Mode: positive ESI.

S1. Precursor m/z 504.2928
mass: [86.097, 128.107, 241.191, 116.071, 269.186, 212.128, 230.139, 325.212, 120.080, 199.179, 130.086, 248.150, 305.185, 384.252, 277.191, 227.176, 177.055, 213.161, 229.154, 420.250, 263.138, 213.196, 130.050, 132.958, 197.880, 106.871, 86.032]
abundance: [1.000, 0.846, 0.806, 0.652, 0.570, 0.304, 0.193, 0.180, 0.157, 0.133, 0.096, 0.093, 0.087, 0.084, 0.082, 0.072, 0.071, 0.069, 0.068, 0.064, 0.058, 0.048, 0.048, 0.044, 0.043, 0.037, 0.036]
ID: Ion C23H42N3O9+, likely [M+H]+ of C23H41N3O9; structure open. Estimated probability 0.78. Observed at 172 s.
Peak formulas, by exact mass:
- 86.097 C5H12N+
- 116.071 C5H10NO2+
- 120.080 C8H10N+
- 128.107 C7H14NO+
- 130.050 C5H8NO3+
- 130.086 C6H12NO2+
- 177.055 C10H9O3+
- 199.179 C11H23N2O+
- 212.128 C11H18NO3+
- 213.161 C11H21N2O2+
- 213.196 C12H25N2O+
- 227.176 C12H23N2O2+
- 229.154 C11H21N2O3+
- 230.139 C11H20NO4+
- 241.191 C13H25N2O2+
- 248.150 C11H22NO5+
- 263.138 C14H19N2O3+
- 269.186 C14H25N2O3+
- 277.191 C16H25N2O2+
- 325.212 C17H29N2O4+
- 384.252 C19H34N3O5+
- 420.250 C22H34N3O5+ loss of CH8O4

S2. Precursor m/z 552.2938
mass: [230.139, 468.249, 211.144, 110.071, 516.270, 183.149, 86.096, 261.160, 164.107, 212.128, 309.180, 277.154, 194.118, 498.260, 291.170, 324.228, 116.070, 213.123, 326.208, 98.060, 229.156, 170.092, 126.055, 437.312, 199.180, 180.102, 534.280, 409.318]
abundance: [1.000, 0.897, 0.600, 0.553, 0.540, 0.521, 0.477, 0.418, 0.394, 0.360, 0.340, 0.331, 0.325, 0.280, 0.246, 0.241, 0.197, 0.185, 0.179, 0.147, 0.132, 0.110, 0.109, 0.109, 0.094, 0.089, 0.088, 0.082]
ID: Best ion formula, uncertain: C27H42N3O9+. Estimated probability 0.52. Observed at 173 s.
Peak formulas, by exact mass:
- 86.096 C5H12N+
- 98.060 C5H8NO+
- 110.071 C5H8N3+
- 116.070 C5H10NO2+
- 126.055 C6H8NO2+
- 164.107 C10H14NO+
- 170.092 C7H12N3O2+
- 180.102 C10H14NO2+
- 183.149 C10H19N2O+
- 194.118 C11H16NO2+
- 199.180 C11H23N2O+
- 211.144 C11H19N2O2+
- 212.128 C11H18NO3+
- 213.123 C10H17N2O3+
- 229.156 C11H21N2O3+
- 230.139 C11H20NO4+
- 261.160 C15H21N2O2+
- 277.154 C15H21N2O3+
- 291.170 C16H23N2O3+
- 309.180 C16H25N2O4+
- 324.228 C17H30N3O3+
- 326.208 C16H28N3O4+
- 468.249 C26H34N3O5+ loss of CH8O4
- 498.260 C27H36N3O6+ loss of 3 H2O
- 516.270 C27H38N3O7+ loss of 2 H2O
- 534.280 C27H40N3O8+ loss of H2O

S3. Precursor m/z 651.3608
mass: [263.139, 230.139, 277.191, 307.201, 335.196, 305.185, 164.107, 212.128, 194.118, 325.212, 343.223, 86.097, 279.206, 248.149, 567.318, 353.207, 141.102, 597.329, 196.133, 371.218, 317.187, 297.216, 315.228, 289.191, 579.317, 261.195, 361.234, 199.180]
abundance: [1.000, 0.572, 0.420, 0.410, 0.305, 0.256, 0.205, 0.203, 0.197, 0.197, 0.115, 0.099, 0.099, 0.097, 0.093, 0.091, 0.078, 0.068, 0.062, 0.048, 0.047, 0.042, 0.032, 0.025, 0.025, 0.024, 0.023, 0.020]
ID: Ion C32H51N4O10+, likely [M+H]+ of C32H50N4O10; structure open. This scan alone may not settle the call. Estimated probability 0.74. Observed at 177 s.
Peak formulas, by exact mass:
- 86.097 C5H12N+
- 141.102 C7H13N2O+
- 164.107 C10H14NO+
- 194.118 C11H16NO2+
- 196.133 C11H18NO2+
- 212.128 C11H18NO3+
- 230.139 C11H20NO4+
- 248.149 C11H22NO5+
- 263.139 C14H19N2O3+
- 277.191 C16H25N2O2+
- 279.206 C16H27N2O2+
- 297.216 C16H29N2O3+
- 305.185 C17H25N2O3+
- 307.201 C17H27N2O3+
- 317.187 C18H25N2O3+
- 325.212 C17H29N2O4+
- 335.196 C18H27N2O4+
- 343.223 C17H31N2O5+
- 353.207 C18H29N2O5+
- 371.218 C18H31N2O6+
- 597.329 C32H45N4O7+ loss of 3 H2O

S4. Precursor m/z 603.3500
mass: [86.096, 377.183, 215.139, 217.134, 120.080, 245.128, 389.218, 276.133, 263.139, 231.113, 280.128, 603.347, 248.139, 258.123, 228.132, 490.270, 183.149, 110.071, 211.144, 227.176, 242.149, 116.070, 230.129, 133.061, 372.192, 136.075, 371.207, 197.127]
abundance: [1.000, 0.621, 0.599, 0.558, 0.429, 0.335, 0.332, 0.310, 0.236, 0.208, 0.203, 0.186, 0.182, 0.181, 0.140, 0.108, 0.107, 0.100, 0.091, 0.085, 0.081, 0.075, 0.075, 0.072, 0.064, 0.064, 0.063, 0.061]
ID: Ion C30H47N6O7+, likely [M+H]+ of C30H46N6O7; structure open. This scan alone may not settle the call. Estimated probability 0.87. Observed at 169 s.
Peak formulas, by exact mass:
- 86.096 C5H12N+
- 110.071 C5H8N3+
- 116.070 C5H10NO2+
- 120.080 C8H10N+
- 133.061 C4H9N2O3+
- 136.075 C8H10NO+
- 183.149 C10H19N2O+
- 211.144 C11H19N2O2+
- 215.139 C10H19N2O3+
- 217.134 C13H17N2O+
- 227.176 C12H23N2O2+
- 228.132 C8H16N6O2+•
- 230.129 C13H16N3O+
- 231.113 C13H15N2O2+
- 245.128 C14H17N2O2+
- 248.139 C13H18N3O2+
- 258.123 C14H16N3O2+
- 263.139 C14H19N2O3+
- 276.133 C14H18N3O3+
- 372.192 C20H26N3O4+
- 377.183 C18H25N4O5+
- 389.218 C20H29N4O4+
- 490.270 C29H36N3O4+
- 603.347 precursor

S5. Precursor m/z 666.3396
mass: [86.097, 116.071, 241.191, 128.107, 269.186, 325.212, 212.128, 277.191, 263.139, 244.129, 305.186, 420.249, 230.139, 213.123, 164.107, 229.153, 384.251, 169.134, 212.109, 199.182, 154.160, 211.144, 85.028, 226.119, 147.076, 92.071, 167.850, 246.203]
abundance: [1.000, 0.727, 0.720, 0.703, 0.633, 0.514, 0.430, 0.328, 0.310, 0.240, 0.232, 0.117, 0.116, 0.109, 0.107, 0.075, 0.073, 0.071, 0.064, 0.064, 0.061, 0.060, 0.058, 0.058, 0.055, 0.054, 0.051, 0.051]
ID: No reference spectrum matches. No confident formula. By mass alone: 154.160 C10H20N+, 147.076 C5H11N2O3+, 116.071 C5H10NO2+, 92.071 C3H10NO2+, 86.097 C5H12N+, 85.028 C4H5O2+. Observed at 168 s.

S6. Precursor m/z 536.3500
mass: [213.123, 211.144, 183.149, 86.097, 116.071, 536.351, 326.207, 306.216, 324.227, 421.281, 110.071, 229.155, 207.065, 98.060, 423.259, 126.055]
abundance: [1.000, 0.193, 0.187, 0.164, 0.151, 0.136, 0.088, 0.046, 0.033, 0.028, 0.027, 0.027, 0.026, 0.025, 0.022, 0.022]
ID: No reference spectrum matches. No confident formula. By mass alone: 116.071 C5H10NO2+, 86.097 C5H12N+. Observed at 169 s.

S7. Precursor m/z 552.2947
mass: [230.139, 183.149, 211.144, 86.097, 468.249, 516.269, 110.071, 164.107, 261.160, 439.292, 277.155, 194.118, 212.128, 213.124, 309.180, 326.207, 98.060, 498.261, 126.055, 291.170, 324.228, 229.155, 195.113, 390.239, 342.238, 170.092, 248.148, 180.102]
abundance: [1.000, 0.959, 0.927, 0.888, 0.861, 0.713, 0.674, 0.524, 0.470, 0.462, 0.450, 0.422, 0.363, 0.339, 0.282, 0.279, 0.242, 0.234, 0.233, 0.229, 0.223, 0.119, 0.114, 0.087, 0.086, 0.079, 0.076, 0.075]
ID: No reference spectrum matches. No confident formula. Mass differences fit 3 H2O to 498.261. By mass alone: 86.097 C5H12N+. Observed at 180 s.

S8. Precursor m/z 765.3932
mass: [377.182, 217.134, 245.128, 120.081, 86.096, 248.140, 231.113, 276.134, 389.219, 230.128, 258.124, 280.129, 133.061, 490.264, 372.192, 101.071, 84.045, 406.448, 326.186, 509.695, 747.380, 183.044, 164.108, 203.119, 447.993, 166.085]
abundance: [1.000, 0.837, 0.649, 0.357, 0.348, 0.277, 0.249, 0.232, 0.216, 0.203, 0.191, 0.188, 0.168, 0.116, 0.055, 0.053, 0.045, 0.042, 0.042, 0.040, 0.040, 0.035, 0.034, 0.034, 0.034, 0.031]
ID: Ion C38H53N8O9+, likely [M+H]+ of C38H52N8O9; structure open. Class: Polypeptides. Estimated probability 0.85. Observed at 178 s.
Peak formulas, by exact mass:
- 84.045 C4H6NO+
- 86.096 C5H12N+
- 101.071 C4H9N2O+
- 120.081 C8H10N+
- 133.061 C4H9N2O3+
- 217.134 C13H17N2O+
- 230.128 C13H16N3O+
- 231.113 C13H15N2O2+
- 245.128 C14H17N2O2+
- 248.140 C13H18N3O2+
- 258.124 C14H16N3O2+
- 276.134 C14H18N3O3+
- 326.186 C19H24N3O2+

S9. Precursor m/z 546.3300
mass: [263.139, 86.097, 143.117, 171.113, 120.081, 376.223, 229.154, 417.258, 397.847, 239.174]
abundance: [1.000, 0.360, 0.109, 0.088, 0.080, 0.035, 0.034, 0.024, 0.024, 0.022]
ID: Ion C28H44N5O6+, likely [M+H]+ of C28H43N5O6; structure open. Estimated probability 0.86. Observed at 194 s.
Peak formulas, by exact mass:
- 86.097 C5H12N+
- 120.081 C8H10N+
- 143.117 C7H15N2O+
- 171.113 C8H15N2O2+
- 263.139 C14H19N2O3+

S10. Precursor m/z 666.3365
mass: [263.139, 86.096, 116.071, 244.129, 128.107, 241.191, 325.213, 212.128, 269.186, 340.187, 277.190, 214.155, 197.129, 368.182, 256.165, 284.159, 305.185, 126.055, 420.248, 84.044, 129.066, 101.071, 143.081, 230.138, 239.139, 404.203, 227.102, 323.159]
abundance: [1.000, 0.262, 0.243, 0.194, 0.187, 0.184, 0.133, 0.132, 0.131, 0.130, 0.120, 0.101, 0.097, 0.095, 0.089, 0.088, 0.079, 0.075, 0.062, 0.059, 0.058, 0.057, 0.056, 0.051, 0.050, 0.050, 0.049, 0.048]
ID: Ion C31H48N5O11+, likely [M+H]+ of C31H47N5O11; structure open. Estimated probability 0.77. Observed at 166 s.
Peak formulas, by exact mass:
- 84.044 C4H6NO+
- 86.096 C5H12N+
- 101.071 C4H9N2O+
- 116.071 C5H10NO2+
- 126.055 C6H8NO2+
- 128.107 C7H14NO+
- 129.066 C5H9N2O2+
- 143.081 C6H11N2O2+
- 197.129 C10H17N2O2+
- 212.128 C11H18NO3+
- 214.155 C10H20N3O2+
- 227.102 C10H15N2O4+
- 230.138 C11H20NO4+
- 239.139 C12H19N2O3+
- 241.191 C13H25N2O2+
- 244.129 C10H18N3O4+
- 256.165 C12H22N3O3+
- 263.139 C14H19N2O3+
- 269.186 C14H25N2O3+
- 277.190 C16H25N2O2+
- 284.159 C13H22N3O4+
- 305.185 C17H25N2O3+
- 325.213 C17H29N2O4+
- 340.187 C16H26N3O5+
- 368.182 C17H26N3O6+
- 404.203 C17H30N3O8+

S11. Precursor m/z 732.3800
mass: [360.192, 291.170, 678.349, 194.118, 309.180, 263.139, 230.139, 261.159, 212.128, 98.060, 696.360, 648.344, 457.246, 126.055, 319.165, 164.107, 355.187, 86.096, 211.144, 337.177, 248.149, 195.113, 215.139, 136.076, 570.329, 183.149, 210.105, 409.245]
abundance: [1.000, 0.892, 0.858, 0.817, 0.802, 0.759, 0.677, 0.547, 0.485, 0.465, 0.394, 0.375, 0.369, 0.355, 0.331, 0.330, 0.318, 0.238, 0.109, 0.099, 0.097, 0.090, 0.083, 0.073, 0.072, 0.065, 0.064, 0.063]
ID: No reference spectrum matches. No confident formula. Mass differences fit 2 H2O to 696.360, 3 H2O to 678.349. By mass alone: 86.096 C5H12N+. Observed at 166 s.

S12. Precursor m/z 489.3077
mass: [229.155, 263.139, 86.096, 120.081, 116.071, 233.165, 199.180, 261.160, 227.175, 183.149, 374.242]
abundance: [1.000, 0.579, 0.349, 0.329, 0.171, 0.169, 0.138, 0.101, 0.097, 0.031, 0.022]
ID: Best ion formula, uncertain: C26H41N4O5+. Estimated probability 0.86. Observed at 177 s.
Peak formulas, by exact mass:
- 86.096 C5H12N+
- 116.071 C5H10NO2+
- 120.081 C8H10N+
- 199.180 C11H23N2O+
- 227.175 C12H23N2O2+
- 229.155 C11H21N2O3+
- 233.165 C14H21N2O+
- 261.160 C15H21N2O2+
- 263.139 C14H19N2O3+

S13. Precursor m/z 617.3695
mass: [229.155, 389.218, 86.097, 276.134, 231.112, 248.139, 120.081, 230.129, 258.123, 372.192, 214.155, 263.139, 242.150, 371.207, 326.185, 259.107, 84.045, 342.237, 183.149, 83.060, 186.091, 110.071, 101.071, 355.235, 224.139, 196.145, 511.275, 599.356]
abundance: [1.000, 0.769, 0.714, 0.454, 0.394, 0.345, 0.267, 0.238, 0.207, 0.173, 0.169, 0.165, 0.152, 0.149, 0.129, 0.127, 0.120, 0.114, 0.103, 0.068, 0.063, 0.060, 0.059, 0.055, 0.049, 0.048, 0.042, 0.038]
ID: Ion C31H49N6O7+, likely [M+H]+ of C31H48N6O7; structure open. Class: Polypeptides. This scan alone may not settle the call. Estimated probability 0.78. Observed at 185 s.
Peak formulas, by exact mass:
- 83.060 C4H7N2+
- 84.045 C4H6NO+
- 86.097 C5H12N+
- 101.071 C4H9N2O+
- 110.071 C5H8N3+
- 120.081 C8H10N+
- 183.149 C10H19N2O+
- 186.091 C12H12NO+
- 196.145 C10H18N3O+
- 214.155 C10H20N3O2+
- 224.139 C11H18N3O2+
- 229.155 C11H21N2O3+
- 230.129 C13H16N3O+
- 231.112 C13H15N2O2+
- 242.150 C11H20N3O3+
- 248.139 C13H18N3O2+
- 258.123 C14H16N3O2+
- 259.107 C14H15N2O3+
- 263.139 C14H19N2O3+
- 276.134 C14H18N3O3+
- 355.235 C17H31N4O4+
- 372.192 C20H26N3O4+
- 389.218 C20H29N4O4+

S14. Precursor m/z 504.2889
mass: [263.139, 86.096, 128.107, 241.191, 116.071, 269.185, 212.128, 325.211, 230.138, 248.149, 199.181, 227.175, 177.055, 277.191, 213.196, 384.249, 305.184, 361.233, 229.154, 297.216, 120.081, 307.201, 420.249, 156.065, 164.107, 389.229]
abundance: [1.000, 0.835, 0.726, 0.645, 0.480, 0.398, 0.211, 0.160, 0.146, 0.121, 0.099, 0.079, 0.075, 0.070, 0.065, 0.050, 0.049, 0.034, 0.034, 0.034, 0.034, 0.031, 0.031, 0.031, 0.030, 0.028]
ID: Ion C23H42N3O9+, likely [M+H]+ of C23H41N3O9; structure open. Estimated probability 0.79. Observed at 168 s.
Peak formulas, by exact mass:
- 86.096 C5H12N+
- 116.071 C5H10NO2+
- 128.107 C7H14NO+
- 177.055 C10H9O3+
- 199.181 C11H23N2O+
- 212.128 C11H18NO3+
- 213.196 C12H25N2O+
- 227.175 C12H23N2O2+
- 230.138 C11H20NO4+
- 241.191 C13H25N2O2+
- 248.149 C11H22NO5+
- 263.139 C14H19N2O3+
- 269.185 C14H25N2O3+
- 277.191 C16H25N2O2+
- 325.211 C17H29N2O4+
- 384.249 C19H34N3O5+

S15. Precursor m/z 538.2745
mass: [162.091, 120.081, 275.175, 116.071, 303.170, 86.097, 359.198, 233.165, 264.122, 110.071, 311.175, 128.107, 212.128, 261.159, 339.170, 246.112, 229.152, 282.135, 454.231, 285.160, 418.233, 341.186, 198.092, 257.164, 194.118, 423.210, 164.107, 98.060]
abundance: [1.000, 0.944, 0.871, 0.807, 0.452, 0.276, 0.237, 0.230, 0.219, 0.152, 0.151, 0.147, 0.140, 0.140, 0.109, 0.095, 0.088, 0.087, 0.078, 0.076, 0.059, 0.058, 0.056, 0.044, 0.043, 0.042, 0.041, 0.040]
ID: Ion C26H40N3O9+, likely [M+H]+ of C26H39N3O9; structure open. Class: Carboxylic acids and derivatives. Estimated probability 0.86. Observed at 183 s.
Structure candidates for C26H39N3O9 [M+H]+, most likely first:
- CC(C)CC(NC(=O)C(Cc1ccccc1)NCC(=O)C(O)C(O)C(O)CO)C(=O)N1CCCC1C(=O)O (in silico) (12%)
- CC(C)CC(NC(=O)C(Cc1ccccc1)NC1OC(CO)C(O)C(O)C1O)C(=O)N1CCCC1C(=O)O (in silico) (3%)
- other (85%)
Peak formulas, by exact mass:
- 86.097 C5H12N+
- 98.060 C5H8NO+
- 110.071 C5H8N3+
- 116.071 C5H10NO2+
- 120.081 C8H10N+
- 128.107 C7H14NO+
- 162.091 C10H12NO+
- 164.107 C10H14NO+
- 194.118 C11H16NO2+
- 198.092 C13H12NO+
- 212.128 C11H18NO3+
- 233.165 C14H21N2O+
- 246.112 C14H16NO3+
- 257.164 C16H21N2O+
- 261.159 C15H21N2O2+
- 264.122 C14H18NO4+
- 275.175 C16H23N2O2+
- 282.135 C14H20NO5+
- 285.160 C17H21N2O2+
- 303.170 C17H23N2O3+
- 311.175 C19H23N2O2+
- 339.170 C17H25NO6+•
- 341.186 C20H25N2O3+
- 359.198 C20H27N2O4+
- 418.233 C22H32N3O5+
- 423.210 C21H31N2O7+

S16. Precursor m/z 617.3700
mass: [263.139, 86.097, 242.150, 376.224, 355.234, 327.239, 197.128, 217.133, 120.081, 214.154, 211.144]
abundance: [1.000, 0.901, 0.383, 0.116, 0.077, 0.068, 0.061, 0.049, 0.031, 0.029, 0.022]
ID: Ion C31H49N6O7+, likely [M+H]+ of C31H48N6O7; structure open. Class: Polypeptides. This scan alone may not settle the call. Estimated probability 0.83. Observed at 193 s.
Peak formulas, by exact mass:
- 86.097 C5H12N+
- 197.128 C10H17N2O2+
- 217.133 C13H17N2O+
- 242.150 C11H20N3O3+
- 263.139 C14H19N2O3+
- 327.239 C16H31N4O3+
- 355.234 C17H31N4O4+
- 376.224 C20H30N3O4+

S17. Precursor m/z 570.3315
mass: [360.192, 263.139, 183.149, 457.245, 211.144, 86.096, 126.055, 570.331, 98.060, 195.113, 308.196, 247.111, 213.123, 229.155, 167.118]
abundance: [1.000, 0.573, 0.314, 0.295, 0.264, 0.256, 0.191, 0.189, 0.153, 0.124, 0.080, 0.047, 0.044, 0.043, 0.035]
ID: Ion C30H44N5O6+, likely [M+H]+ of C30H43N5O6; structure open. Class: Polypeptides. Estimated probability 0.89. Observed at 173 s.
Structure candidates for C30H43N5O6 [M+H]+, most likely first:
- CC(C)CC(N)C(=O)N1CCCC1C(=O)N1CCCC1C(=O)N1CCCC1C(=O)NC(Cc1ccccc1)C(=O)O (30%)
- CCC(C)C(N)C(=O)N1CCCC1C(=O)N1CCCC1C(=O)N1CCCC1C(=O)NC(Cc1ccccc1)C(=O)O (in silico) (7%)
- other (63%)
Peak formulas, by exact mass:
- 86.096 C5H12N+
- 98.060 C5H8NO+
- 126.055 C6H8NO2+
- 183.149 C10H19N2O+
- 195.113 C10H15N2O2+
- 211.144 C11H19N2O2+
- 213.123 C10H17N2O3+
- 229.155 C11H21N2O3+
- 247.111 C18H15O+
- 263.139 C14H19N2O3+
- 308.196 C16H26N3O3+
- 360.192 C19H26N3O4+
- 457.245 C24H33N4O5+
- 570.331 precursor

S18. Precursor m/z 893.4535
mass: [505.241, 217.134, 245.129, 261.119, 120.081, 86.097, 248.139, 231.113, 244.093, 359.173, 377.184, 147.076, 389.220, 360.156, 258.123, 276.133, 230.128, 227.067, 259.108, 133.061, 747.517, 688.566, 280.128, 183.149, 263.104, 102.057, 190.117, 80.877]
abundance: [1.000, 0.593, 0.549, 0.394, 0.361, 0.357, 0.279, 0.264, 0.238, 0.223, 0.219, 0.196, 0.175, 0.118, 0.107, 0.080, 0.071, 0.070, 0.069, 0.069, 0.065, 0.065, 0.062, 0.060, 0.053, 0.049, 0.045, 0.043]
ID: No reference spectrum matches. No confident formula. By mass alone: 120.081 C8H10N+, 86.097 C5H12N+. Observed at 170 s.

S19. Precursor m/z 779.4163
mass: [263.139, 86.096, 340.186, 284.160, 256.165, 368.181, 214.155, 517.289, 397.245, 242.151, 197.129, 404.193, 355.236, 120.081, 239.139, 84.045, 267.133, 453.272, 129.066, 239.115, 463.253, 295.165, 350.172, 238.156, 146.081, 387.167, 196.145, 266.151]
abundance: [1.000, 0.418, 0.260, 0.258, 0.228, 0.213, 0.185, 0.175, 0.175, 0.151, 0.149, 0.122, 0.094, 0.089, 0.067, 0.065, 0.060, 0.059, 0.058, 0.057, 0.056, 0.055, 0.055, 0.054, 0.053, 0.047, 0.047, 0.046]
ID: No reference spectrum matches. No confident formula. By mass alone: 146.081 C6H12NO3+, 120.081 C8H10N+, 86.096 C5H12N+, 84.045 C4H6NO+. Observed at 192 s.

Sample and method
Source: Zea mays, Bacillus subtilis
Mass spectrometer: Q-Exactive
Preparation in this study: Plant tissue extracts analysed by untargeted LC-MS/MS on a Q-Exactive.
Material: seed
Time: time point T2
Dataset: Corn Time Laps II
Tags: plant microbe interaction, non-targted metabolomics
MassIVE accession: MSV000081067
